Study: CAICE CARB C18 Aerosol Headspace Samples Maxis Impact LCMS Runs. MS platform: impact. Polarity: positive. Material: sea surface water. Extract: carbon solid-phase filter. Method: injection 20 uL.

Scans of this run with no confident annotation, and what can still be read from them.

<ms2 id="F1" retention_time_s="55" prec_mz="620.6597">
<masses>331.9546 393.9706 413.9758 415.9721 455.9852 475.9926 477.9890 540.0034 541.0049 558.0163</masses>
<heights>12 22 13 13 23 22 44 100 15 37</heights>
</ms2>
Likely inorganic or metal-containing ion.

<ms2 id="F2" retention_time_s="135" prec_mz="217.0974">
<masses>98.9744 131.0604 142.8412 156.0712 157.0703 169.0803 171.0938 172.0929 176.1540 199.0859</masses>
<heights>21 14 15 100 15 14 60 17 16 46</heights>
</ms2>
Losses from the precursor: CH2O2 to 171.0938. Tentative formulas, best first: C10H18O3P+ (44% of fragment height).

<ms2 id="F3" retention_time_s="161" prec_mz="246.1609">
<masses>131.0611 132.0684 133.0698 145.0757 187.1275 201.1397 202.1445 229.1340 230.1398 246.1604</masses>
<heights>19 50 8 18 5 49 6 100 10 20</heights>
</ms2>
Best ion formula, uncertain: C14H20N3O+.
Peak assignments: m/z 131.0611 C8H7N2+ (C6H13NO lost) | m/z 145.0757 C9H9N2+ (C5H11NO lost) | m/z 201.1397 C13H17N2+ (CH3NO lost) | m/z 229.1340 C14H17N2O+ (NH3 lost) | m/z 246.1604 precursor

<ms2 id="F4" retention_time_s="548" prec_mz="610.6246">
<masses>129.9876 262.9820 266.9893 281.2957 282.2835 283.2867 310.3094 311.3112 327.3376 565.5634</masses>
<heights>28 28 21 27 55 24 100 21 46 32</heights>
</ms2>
No confident match or formula.

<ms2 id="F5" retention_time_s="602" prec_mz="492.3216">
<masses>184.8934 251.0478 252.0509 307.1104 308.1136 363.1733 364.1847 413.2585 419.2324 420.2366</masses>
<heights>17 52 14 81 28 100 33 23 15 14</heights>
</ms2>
Tentative formulas, best first: C27H46N3O3S+ (76% of fragment height).

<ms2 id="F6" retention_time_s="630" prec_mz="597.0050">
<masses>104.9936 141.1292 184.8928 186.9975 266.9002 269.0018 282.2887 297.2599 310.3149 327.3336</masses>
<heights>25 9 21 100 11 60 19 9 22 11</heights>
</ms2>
Reads as salt cluster ion (C14H21O14Na8+). A better scan would help confirm this.
